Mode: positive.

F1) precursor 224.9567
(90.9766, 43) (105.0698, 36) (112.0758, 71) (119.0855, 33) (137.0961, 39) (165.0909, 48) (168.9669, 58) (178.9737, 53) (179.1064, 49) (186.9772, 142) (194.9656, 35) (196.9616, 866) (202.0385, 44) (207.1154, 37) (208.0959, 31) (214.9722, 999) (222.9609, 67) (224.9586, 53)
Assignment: Reads as inorganic or metal-containing ion. It comes off at 89 s.

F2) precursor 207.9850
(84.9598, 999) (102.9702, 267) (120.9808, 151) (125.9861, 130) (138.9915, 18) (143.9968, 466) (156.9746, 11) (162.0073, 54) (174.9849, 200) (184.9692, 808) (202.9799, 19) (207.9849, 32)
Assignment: Reads as inorganic or metal-containing ion. It comes off at 87 s.

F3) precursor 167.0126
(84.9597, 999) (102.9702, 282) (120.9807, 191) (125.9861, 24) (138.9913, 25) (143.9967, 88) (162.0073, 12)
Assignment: Reads as inorganic or metal-containing ion. It comes off at 86 s.

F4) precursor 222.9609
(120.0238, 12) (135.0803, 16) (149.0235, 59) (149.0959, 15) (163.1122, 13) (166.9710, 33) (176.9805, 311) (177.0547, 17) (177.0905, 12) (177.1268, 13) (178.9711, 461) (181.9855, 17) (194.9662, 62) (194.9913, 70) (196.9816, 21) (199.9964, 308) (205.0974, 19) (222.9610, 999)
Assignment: Reads as inorganic or metal-containing ion. It comes off at 88 s.

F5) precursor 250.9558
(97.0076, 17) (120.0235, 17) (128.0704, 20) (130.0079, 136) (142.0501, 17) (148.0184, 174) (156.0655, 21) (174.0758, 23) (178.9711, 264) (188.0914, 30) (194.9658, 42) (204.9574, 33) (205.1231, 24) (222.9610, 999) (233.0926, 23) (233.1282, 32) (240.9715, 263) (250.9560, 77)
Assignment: Reads as inorganic or metal-containing ion. It comes off at 85 s.

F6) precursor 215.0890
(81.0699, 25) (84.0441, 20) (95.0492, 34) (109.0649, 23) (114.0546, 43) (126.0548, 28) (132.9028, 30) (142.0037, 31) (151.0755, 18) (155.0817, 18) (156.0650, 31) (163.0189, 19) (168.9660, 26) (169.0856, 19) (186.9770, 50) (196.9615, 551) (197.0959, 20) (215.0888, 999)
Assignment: Ion formula probably C8H16NaO5+. This scan alone may not settle the call. It comes off at 83 s.

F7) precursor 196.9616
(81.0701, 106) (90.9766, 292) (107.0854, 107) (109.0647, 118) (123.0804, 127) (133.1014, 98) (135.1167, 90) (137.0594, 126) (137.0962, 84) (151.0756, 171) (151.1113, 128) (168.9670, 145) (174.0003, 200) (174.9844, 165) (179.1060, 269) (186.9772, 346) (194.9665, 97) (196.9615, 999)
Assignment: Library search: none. Formula: undetermined. Neutral losses: CO to 168.9670. It comes off at 84 s.

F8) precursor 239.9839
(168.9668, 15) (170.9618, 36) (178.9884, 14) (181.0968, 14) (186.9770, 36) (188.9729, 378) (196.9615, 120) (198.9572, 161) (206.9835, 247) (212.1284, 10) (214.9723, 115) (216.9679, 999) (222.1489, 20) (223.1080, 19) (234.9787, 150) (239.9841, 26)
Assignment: Reads as inorganic or metal-containing ion. It comes off at 84 s.

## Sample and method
Source given for the study: environmental samples
MS platform: Q Exactive
Study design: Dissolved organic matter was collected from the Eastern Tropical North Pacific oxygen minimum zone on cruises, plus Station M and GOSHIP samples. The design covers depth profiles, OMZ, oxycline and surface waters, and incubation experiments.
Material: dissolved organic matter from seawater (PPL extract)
Extract: solid phase extraction (PPL), methanol
Method: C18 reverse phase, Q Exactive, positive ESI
Title: Lab ETNP 2017 and 2018
Keywords: DOM, marine metabolomes
